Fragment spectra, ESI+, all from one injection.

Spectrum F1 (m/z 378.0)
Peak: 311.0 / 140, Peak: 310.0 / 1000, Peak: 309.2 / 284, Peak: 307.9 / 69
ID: Likely inorganic or metal-containing ion. This scan alone may not settle the call. Confidence 0.78. tR 33.3 min. CE 35.

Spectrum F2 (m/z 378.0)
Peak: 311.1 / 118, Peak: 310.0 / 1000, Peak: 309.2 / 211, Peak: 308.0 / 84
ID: Likely inorganic or metal-containing ion. This scan alone may not settle the call. Confidence 0.78. tR 33.2 min. CE 35.

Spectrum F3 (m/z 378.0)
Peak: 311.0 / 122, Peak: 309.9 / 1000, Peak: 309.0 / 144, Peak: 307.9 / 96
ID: Likely inorganic or metal-containing ion. Confidence 0.80. tR 33.2 min. CE 35.

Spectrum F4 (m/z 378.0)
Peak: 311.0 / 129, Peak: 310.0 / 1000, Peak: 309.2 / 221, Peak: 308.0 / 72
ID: Likely inorganic or metal-containing ion. This scan alone may not settle the call. Confidence 0.78. tR 33.3 min. CE 35.

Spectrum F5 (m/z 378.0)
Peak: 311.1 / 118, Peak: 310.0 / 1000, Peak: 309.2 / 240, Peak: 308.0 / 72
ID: Likely inorganic or metal-containing ion. Confidence 0.65. tR 33.3 min. CE 35.

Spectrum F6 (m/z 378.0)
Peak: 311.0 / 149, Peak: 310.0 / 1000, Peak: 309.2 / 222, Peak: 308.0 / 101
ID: Likely inorganic or metal-containing ion. This scan alone may not settle the call. Confidence 0.78. tR 33.2 min. CE 35.

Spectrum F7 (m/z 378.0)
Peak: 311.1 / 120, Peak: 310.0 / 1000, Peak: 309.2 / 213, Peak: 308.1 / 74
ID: Likely inorganic or metal-containing ion. This scan alone may not settle the call. Confidence 0.78. tR 33.2 min. CE 35.

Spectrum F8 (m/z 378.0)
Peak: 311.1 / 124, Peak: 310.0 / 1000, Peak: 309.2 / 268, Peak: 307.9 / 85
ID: Likely inorganic or metal-containing ion. This scan alone may not settle the call. Confidence 0.78. tR 33.3 min. CE 35.

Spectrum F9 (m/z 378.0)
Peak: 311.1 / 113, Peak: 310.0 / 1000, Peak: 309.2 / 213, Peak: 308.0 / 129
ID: Likely inorganic or metal-containing ion. This scan alone may not settle the call. Confidence 0.78. tR 33.4 min. CE 35.

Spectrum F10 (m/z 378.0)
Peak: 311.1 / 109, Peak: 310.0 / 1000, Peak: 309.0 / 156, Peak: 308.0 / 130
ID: Likely inorganic or metal-containing ion. Confidence 0.65. tR 33.3 min. CE 35.

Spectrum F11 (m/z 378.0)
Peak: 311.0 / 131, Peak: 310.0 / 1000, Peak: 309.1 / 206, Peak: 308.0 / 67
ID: Likely inorganic or metal-containing ion. Confidence 0.65. tR 33.1 min. CE 35.

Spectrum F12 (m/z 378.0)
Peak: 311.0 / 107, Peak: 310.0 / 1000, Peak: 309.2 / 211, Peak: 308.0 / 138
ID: Likely inorganic or metal-containing ion. This scan alone may not settle the call. Confidence 0.78. tR 33.2 min. CE 35.

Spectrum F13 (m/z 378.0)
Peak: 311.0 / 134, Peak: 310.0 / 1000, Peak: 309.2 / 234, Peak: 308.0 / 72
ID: Likely inorganic or metal-containing ion. This scan alone may not settle the call. Confidence 0.78. tR 33.4 min. CE 35.

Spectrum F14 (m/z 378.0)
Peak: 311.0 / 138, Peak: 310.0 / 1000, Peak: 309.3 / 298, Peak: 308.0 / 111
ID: Likely inorganic or metal-containing ion. This scan alone may not settle the call. Confidence 0.78. tR 33.3 min. CE 35.

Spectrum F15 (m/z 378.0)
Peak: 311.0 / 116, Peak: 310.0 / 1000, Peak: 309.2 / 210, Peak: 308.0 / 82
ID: Likely inorganic or metal-containing ion. This scan alone may not settle the call. Confidence 0.78. tR 33.2 min. CE 35.

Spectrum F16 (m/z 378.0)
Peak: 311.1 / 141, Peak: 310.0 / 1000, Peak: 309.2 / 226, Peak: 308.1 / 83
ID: Likely inorganic or metal-containing ion. This scan alone may not settle the call. Confidence 0.78. tR 33.2 min. CE 35.

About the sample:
Listed for the study as a whole: Arabidopsis thaliana, blank sample
Acquired on: LTQ-FT (Thermo Fisher Scientific)
Run details: ecotype: Col-0; organism: Arabidopsis thaliana; genotype: wild-type; tissue: leaf
Project: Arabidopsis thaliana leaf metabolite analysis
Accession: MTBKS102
